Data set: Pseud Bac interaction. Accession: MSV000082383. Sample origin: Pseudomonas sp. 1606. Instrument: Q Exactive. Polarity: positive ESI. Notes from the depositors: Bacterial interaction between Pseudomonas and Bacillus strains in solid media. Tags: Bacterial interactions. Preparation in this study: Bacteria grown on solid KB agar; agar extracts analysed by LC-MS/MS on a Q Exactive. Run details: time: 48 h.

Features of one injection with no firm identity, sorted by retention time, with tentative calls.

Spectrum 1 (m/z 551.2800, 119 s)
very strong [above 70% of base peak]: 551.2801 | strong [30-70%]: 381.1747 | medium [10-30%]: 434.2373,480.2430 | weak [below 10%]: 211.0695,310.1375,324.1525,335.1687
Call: Assigned ions: 480.2430 C20H35N5NaO7+, 434.2373 C19H33N5NaO5+, 381.1747 C15H26N4NaO6+. Ion C23H40N6NaO8+, likely [M+Na]+ of C23H40N6O8; structure open.

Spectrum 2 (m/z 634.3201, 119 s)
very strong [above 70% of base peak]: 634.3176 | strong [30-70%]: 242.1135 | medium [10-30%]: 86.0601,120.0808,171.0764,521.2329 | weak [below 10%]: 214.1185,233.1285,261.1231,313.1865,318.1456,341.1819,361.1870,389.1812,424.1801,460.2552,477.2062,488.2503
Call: Ion formula probably C27H45N7NaO9+.

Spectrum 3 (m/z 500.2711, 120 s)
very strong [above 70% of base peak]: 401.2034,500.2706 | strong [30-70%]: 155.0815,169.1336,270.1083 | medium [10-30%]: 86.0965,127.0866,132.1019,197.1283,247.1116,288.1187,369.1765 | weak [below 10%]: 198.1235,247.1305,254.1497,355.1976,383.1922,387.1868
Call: By mass alone: 169.1336 C9H17N2O+, 155.0815 C7H11N2O2+, 132.1019 C6H14NO2+, 127.0866 C6H11N2O+, 86.0965 C5H12N+. Formula candidates: C22H38N5O8+ (97% of fragment height).

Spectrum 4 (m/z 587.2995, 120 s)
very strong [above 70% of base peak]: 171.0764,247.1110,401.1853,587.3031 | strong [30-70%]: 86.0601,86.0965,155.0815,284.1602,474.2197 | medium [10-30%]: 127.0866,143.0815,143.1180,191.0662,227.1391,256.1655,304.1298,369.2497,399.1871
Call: By mass alone: 171.0764 C7H11N2O3+, 155.0815 C7H11N2O2+, 143.1180 C7H15N2O+, 143.0815 C6H11N2O2+, 127.0866 C6H11N2O+, 86.0965 C5H12N+, 86.0601 C4H8NO+. Possible markers: 86.0965 (leucine or isoleucine immonium).

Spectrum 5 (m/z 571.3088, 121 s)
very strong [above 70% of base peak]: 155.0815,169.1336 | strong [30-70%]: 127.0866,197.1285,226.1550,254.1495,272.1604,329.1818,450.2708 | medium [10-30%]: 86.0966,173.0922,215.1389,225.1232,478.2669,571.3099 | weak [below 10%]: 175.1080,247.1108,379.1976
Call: Ion C25H43N6O9+, likely [M+H]+ of C25H42N6O9; structure open.

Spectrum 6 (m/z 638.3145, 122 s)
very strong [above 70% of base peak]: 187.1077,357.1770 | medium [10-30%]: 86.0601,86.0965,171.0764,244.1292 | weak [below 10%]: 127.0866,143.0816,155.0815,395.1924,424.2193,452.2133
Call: Main product ions: 357.1770 C15H25N4O6+, 187.1077 C8H15N2O3+, 171.0764 C7H11N2O3+, 86.0601 C4H8NO+. Ion C28H44N7O10+, likely [M+H]+ of C28H43N7O10; structure open.

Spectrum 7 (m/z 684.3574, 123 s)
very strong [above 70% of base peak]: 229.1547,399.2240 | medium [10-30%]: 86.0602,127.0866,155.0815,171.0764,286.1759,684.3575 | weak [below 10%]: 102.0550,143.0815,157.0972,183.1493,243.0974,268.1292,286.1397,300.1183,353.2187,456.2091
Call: By mass alone: 171.0764 C7H11N2O3+, 157.0972 C7H13N2O2+, 155.0815 C7H11N2O2+, 143.0815 C6H11N2O2+, 127.0866 C6H11N2O+, 102.0550 C4H8NO2+, 86.0602 C4H8NO+. Formula candidates: C30H50N7O11+ (100% of fragment height).

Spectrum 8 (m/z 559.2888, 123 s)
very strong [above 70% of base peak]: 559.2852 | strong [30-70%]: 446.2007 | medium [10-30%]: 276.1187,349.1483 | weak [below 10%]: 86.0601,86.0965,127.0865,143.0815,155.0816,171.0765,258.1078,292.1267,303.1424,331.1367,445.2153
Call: By mass alone: 171.0765 C7H11N2O3+, 143.0815 C6H11N2O2+, 127.0865 C6H11N2O+, 86.0965 C5H12N+, 86.0601 C4H8NO+. Possible markers: 86.0965 (leucine or isoleucine immonium).

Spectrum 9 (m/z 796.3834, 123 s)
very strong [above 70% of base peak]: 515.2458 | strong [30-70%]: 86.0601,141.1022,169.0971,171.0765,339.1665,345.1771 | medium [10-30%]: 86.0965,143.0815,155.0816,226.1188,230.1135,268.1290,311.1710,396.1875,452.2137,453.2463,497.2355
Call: Ion formula probably C34H54N9O13+.

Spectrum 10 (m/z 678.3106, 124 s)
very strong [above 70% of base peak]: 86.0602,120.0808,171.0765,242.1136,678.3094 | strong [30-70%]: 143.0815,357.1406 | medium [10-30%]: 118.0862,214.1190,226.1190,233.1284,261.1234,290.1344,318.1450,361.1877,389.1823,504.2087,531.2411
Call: Peaks explained: 242.1136 C10H16N3O4+, 171.0765 C7H11N2O3+, 120.0808 C8H10N+, 86.0602 C4H8NO+. Ion C30H44N7O11+, likely [M+H]+ of C30H43N7O11; structure open. Class: Polypeptides.

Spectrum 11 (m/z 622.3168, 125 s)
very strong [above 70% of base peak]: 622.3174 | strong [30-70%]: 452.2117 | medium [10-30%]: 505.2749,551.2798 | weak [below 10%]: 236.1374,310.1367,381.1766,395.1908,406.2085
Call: Ion C26H45N7NaO9+, likely [M+Na]+ of C26H45N7O9; structure open. Another ion of the same compound would help confirm this.

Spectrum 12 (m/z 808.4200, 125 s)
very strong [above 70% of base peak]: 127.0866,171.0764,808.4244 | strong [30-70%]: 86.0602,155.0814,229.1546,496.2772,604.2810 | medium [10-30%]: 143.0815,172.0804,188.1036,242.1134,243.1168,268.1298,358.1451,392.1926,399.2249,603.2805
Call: Ion formula probably C36H58N9O12+.

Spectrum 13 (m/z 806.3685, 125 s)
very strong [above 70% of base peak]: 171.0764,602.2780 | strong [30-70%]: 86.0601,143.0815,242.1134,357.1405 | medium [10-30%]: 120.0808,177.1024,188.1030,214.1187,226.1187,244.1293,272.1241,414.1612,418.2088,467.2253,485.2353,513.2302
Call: Fragment formulas: 602.2780 C24H40N7O11+, 242.1134 C10H16N3O4+, 171.0764 C7H11N2O3+, 86.0601 C4H8NO+. Ion C35H52N9O13+, likely [M+H]+ of C35H51N9O13; structure open.
Candidates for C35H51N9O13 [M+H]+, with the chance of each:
CC(NC(=O)C(NC(=O)CNC(=O)C(CC(=O)O)NC(=O)C(C)NC(=O)CNC(=O)C1CC(O)CN1C(=O)C(Cc1ccccc1)NC(=O)CN)C(C)C)C(=O)O (in silico) 0.14
something else 0.86

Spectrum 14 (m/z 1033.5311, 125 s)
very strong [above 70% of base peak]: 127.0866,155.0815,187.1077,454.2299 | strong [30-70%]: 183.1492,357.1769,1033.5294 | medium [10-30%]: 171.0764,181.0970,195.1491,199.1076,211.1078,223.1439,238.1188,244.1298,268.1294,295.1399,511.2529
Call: By mass alone: 171.0764 C7H11N2O3+, 155.0815 C7H11N2O2+, 127.0866 C6H11N2O+.

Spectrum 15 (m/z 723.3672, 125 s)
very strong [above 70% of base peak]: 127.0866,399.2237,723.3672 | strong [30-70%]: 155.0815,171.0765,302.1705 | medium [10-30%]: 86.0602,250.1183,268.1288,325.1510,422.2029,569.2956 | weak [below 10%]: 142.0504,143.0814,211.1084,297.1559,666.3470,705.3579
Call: Fragments: 325.1510 C14H21N4O5+, 302.1705 C13H24N3O5+, 171.0765 C7H11N2O3+, 155.0815 C7H11N2O2+, 127.0866 C6H11N2O+, 86.0602 C4H8NO+. Ion C32H51N8O11+, likely [M+H]+ of C32H50N8O11; structure open.
Candidates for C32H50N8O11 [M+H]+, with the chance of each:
CC(C)CC(NC(=O)CNC(=O)C1CC(O)CN1C(=O)C1CCCN1C(=O)CNC(=O)C1CC(O)CN1C(=O)C1CCCN1C(=O)CN)C(=O)O (in silico) 0.13
CCC(C)C(NC(=O)CNC(=O)C1CC(O)CN1C(=O)C1CCCN1C(=O)CNC(=O)C1CC(O)CN1C(=O)C1CCCN1C(=O)CN)C(=O)O (in silico) 0.03
something else 0.84
